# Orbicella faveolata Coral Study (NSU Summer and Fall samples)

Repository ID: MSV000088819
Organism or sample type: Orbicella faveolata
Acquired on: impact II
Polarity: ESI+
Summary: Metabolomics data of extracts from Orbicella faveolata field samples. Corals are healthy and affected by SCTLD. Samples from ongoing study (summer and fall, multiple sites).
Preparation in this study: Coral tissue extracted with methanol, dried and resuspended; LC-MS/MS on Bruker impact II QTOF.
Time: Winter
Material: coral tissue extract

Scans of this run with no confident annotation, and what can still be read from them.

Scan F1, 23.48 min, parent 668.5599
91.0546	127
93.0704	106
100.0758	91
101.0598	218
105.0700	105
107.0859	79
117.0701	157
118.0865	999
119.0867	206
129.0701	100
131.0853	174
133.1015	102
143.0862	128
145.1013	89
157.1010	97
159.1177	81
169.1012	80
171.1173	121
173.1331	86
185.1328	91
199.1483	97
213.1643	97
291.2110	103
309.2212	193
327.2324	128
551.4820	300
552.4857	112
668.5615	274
Candidate ion formulas, none certain: C43H74NO4+ (score 0.75, explains 90%). Assuming C43H74NO4+: assigned ions: 551.4820 C38H63O2+, 327.2324 C22H31O2+, 309.2212 C22H29O+, 291.2110 C22H27+, 213.1643 C16H21+, 199.1483 C15H19+, 185.1328 C14H17+, 173.1331 C13H17+, 171.1173 C13H15+, 169.1012 C13H13+, 159.1177 C12H15+, 157.1010 C12H13+, 145.1013 C11H13+, 143.0862 C11H11+, 133.1015 C10H13+, 131.0853 C10H11+, 129.0701 C10H9+, 117.0701 C9H9+, 107.0859 C8H11+, 105.0700 C8H9+, 101.0598 C5H9O2+, 93.0704 C7H9+, 91.0546 C7H7+.

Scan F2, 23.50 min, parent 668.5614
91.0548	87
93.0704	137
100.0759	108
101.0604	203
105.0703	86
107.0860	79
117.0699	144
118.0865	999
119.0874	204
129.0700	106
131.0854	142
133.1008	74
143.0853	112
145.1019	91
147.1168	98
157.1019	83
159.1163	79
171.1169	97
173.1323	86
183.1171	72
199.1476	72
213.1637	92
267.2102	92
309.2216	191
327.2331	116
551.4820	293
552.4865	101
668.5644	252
Candidate ion formulas, none certain: C43H74NO4+ (score 0.73, explains 90%). Assuming C43H74NO4+: main product ions: 551.4820 C38H63O2+, 327.2331 C22H31O2+, 309.2216 C22H29O+, 267.2102 C20H27+, 213.1637 C16H21+, 199.1476 C15H19+, 183.1171 C14H15+, 173.1323 C13H17+, 171.1169 C13H15+, 159.1163 C12H15+, 157.1019 C12H13+, 147.1168 C11H15+, 145.1019 C11H13+, 143.0853 C11H11+, 133.1008 C10H13+, 131.0854 C10H11+, 129.0700 C10H9+, 117.0699 C9H9+, 107.0860 C8H11+, 105.0703 C8H9+, 101.0604 C5H9O2+, 93.0704 C7H9+, 91.0548 C7H7+.

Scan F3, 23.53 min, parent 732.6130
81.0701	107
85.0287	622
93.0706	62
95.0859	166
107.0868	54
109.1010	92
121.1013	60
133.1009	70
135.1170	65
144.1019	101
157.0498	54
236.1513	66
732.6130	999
Small ions: 144.1019 C7H14NO2+, 135.1170 C10H15+, 133.1009 C10H13+, 121.1013 C9H13+, 109.1010 C8H13+, 95.0859 C7H11+, 93.0706 C7H9+, 85.0287 C4H5O2+, 81.0701 C6H9+.

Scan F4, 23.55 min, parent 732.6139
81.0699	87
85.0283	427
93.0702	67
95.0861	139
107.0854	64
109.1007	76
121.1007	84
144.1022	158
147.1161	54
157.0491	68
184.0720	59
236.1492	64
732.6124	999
Candidate ion formulas, none certain: C45H82NO6+ (score 0.80, explains 100%). Assuming C45H82NO6+: fragment formulas: 236.1492 C10H22NO5+, 157.0491 C7H9O4+, 147.1161 C11H15+, 121.1007 C9H13+, 109.1007 C8H13+, 107.0854 C8H11+, 95.0861 C7H11+, 93.0702 C7H9+, 85.0283 C4H5O2+, 81.0699 C6H9+.

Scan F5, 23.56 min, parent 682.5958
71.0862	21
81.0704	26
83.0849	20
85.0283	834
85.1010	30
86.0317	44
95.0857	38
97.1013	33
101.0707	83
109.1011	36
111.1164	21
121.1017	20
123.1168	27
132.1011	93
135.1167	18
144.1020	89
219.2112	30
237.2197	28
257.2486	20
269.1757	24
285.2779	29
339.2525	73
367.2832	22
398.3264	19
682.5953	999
Small ions: 144.1020 C7H14NO2+, 101.0707 C4H9N2O+, 85.0283 C4H5O2+.

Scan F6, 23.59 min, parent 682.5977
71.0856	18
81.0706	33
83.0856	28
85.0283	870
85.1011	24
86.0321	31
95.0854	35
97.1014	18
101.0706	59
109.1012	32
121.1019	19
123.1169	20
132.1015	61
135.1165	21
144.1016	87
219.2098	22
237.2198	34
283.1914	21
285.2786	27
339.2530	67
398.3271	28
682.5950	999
Small ions: 101.0706 C4H9N2O+, 85.0283 C4H5O2+.

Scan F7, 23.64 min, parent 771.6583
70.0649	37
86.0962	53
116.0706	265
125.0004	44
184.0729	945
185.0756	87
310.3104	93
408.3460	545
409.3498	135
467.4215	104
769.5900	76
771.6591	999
Small ions: 116.0706 C5H10NO2+, 86.0962 C5H12N+.
